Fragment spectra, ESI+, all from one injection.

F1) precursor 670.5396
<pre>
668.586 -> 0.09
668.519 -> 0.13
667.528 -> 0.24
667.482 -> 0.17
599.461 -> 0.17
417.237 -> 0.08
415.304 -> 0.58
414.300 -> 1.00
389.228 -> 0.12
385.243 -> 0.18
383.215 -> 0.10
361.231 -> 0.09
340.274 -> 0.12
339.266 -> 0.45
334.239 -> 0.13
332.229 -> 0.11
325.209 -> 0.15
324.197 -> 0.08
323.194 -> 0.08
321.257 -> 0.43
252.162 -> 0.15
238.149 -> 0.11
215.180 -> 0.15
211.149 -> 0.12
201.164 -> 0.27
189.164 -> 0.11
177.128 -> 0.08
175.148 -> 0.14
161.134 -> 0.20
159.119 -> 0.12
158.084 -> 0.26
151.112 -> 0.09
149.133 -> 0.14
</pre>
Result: Ion formula probably C42H72NO5+. (p = 0.55). RT 635 s.
Peak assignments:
  149.133 C11H17+
  151.112 C10H15O+
  161.134 C12H17+
  175.148 C13H19+
  177.128 C12H17O+
  189.164 C14H21+
  201.164 C15H21+
  211.149 C16H19+
  215.180 C16H23+
  252.162 C14H22NO3+
  321.257 C24H33+
  324.197 C21H26NO2+
  334.239 C20H32NO3+
  339.266 C24H35O+
  414.300 C26H40NO3+
  599.461 C38H63O5+ loss of C4H9N

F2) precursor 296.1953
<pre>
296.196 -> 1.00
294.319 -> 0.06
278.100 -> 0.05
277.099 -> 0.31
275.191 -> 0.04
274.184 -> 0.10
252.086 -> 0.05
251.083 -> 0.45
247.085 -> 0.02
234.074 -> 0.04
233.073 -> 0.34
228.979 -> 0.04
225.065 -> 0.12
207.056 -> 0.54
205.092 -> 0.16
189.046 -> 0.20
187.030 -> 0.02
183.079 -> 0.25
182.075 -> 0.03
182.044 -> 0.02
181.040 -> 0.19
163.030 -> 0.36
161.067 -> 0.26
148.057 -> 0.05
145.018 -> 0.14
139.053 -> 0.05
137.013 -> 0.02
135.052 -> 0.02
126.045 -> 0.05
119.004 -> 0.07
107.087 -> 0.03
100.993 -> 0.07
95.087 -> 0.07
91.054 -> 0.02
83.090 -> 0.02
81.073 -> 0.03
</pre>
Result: Fragments with one fitting formula: 107.087 C8H11+, 95.087 C7H11+. RT 446 s.

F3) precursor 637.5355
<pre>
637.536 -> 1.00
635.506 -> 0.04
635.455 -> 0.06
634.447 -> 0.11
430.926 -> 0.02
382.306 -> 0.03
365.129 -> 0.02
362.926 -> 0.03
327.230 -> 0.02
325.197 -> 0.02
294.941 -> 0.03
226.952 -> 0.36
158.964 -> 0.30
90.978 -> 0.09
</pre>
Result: Likely inorganic or metal-containing ion. (p = 0.80). RT 722 s.

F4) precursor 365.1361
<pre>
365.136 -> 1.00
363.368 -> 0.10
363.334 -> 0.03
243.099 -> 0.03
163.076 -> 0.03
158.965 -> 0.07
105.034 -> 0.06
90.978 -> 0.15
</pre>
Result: [M+Na]+ of C20H22O5; best candidate, uncertain: Di(propylene glycol) dibenzoate, CC(COCC(C)OC(=O)c1ccccc1)OC(=O)c1ccccc1. (p = 0.51). RT 551 s.
Peak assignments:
  90.978 C3NaO2+
  105.034 C7H5O+
  163.076 C10H11O2+
  365.136 precursor

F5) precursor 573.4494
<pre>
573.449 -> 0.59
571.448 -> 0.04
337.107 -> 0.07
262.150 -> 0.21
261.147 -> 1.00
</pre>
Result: Tentative formulas, best first: C31H61N2O7+ 0.12. RT 620 s.

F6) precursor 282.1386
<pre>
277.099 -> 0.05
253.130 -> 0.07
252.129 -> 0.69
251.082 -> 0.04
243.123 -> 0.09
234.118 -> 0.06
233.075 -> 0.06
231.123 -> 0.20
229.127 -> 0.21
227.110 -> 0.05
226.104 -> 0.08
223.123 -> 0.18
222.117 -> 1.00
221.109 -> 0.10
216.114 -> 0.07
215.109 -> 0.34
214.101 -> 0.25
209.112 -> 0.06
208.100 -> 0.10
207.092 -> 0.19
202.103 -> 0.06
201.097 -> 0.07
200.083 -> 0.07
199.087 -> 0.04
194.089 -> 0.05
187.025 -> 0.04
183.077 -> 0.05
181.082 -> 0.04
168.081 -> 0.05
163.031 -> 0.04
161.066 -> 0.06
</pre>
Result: Mass differences fit CH2O to 252.129, C2H4O2 to 222.117. RT 468 s.

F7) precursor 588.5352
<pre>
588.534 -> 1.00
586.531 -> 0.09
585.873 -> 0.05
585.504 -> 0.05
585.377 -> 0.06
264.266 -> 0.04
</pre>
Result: The ion is C36H71NNaO3+. This ion alone may not settle the call. RT 700 s.

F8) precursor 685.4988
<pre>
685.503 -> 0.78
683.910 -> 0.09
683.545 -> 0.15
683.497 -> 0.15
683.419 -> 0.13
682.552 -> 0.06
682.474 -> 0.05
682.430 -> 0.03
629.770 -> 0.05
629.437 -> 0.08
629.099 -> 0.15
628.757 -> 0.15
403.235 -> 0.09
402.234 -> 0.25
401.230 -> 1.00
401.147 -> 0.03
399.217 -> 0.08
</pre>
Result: Ion formula probably C40H70NaO7+. (p = 0.64). RT 645 s.
Peak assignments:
  399.217 C22H32NaO5+
  401.230 C22H34NaO5+
  629.437 C36H62NaO7+ loss of C4H8
  685.503 precursor

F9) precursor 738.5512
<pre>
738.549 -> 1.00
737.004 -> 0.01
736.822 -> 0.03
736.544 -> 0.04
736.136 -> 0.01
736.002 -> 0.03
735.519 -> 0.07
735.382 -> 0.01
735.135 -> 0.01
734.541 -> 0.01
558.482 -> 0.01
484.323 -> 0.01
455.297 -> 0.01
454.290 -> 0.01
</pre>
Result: The ion is C40H77NNaO9+. This ion alone may not settle the call. RT 584 s.

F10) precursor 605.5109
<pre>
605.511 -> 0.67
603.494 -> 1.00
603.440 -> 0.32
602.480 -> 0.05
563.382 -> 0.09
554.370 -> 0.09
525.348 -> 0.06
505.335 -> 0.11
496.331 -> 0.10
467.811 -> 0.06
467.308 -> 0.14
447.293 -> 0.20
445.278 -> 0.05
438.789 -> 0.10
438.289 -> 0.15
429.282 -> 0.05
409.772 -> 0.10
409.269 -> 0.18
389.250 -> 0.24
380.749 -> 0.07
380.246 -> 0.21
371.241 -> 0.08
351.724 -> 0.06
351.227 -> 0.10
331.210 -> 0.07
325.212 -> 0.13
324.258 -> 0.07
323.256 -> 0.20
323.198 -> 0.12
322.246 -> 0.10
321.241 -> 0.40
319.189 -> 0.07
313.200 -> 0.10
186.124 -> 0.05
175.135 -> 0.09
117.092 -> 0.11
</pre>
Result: The ion is C36H70NaO5+. This ion alone may not settle the call. RT 628 s.

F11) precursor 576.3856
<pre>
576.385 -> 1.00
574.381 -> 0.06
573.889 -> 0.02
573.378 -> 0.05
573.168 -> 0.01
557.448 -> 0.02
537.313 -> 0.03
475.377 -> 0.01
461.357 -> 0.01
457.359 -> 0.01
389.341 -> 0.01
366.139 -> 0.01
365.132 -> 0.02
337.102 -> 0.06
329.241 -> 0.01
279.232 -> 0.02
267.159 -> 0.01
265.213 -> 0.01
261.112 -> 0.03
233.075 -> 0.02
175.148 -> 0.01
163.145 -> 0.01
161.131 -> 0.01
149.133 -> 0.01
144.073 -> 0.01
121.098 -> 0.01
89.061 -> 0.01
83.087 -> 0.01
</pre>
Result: Fragments with one fitting formula: 89.061 C4H9O2+, 83.087 C6H11+. Possible markers: 89.061 (polyethylene glycol unit). RT 544 s.

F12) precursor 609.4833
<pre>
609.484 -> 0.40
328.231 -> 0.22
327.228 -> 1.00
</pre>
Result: Tentative formulas, best first: C35H65N2O6+ 0.15. RT 715 s.

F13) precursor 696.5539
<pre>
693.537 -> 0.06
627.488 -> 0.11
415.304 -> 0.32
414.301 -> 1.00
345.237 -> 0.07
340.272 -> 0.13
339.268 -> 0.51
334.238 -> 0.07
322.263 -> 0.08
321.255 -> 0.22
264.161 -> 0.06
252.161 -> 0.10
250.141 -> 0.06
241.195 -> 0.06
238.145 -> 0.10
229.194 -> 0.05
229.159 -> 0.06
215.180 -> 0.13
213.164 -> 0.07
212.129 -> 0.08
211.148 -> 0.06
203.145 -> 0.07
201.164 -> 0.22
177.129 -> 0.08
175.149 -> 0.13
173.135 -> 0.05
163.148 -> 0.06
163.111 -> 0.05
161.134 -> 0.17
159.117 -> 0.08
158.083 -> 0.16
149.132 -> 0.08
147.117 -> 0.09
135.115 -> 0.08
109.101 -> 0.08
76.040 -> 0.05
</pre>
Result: Ion formula probably C44H74NO5+. (p = 0.81). RT 635 s.
Peak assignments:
  76.040 C2H6NO2+
  109.101 C8H13+
  135.115 C10H15+
  147.117 C11H15+
  149.132 C11H17+
  158.083 C7H12NO3+
  159.117 C12H15+
  161.134 C12H17+
  163.111 C11H15O+
  163.148 C12H19+
  175.149 C13H19+
  177.129 C12H17O+
  201.164 C15H21+
  203.145 C14H19O+
  211.148 C16H19+
  212.129 C11H18NO3+
  213.164 C16H21+
  215.180 C16H23+
  229.159 C16H21O+
  229.194 C17H25+
  238.145 C13H20NO3+
  241.195 C18H25+
  252.161 C14H22NO3+
  264.161 C15H22NO3+
  321.255 C24H33+
  322.263 C16H36NO5+
  334.238 C20H32NO3+
  339.268 C24H35O+
  414.301 C26H40NO3+

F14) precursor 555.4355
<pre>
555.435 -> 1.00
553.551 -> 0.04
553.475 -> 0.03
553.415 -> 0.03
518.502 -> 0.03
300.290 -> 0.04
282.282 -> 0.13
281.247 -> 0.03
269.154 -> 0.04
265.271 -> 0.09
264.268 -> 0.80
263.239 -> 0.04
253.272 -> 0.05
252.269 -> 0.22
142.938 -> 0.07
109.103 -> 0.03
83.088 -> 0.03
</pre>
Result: Tentative formulas, best first: C31H59N2O6+ 0.18. RT 633 s.

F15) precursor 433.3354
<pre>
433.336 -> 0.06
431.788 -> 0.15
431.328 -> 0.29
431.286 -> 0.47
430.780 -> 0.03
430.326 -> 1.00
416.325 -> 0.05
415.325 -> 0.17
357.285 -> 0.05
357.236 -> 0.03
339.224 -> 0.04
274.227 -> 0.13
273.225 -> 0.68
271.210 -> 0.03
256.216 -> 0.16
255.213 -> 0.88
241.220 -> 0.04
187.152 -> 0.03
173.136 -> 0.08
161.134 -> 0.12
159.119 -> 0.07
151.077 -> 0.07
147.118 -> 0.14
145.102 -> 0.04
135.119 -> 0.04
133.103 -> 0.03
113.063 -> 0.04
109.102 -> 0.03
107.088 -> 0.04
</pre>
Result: Ion C27H45O4+, likely [M+H]+ of C27H44O4; structure open. RT 426 s.

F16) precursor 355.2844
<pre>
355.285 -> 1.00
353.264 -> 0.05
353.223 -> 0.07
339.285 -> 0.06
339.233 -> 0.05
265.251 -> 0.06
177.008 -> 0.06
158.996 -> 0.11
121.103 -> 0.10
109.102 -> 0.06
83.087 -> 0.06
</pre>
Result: Ion formula probably C21H39O4+. RT 482 s.

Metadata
Sample origin: Homo sapiens
Instrument: impact
Study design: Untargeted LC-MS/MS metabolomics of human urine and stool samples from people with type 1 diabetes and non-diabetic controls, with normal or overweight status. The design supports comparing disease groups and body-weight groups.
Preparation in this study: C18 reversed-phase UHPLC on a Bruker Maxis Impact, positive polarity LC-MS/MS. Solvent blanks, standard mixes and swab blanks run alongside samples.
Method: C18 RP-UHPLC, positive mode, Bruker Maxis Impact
Material: Stool
Dataset: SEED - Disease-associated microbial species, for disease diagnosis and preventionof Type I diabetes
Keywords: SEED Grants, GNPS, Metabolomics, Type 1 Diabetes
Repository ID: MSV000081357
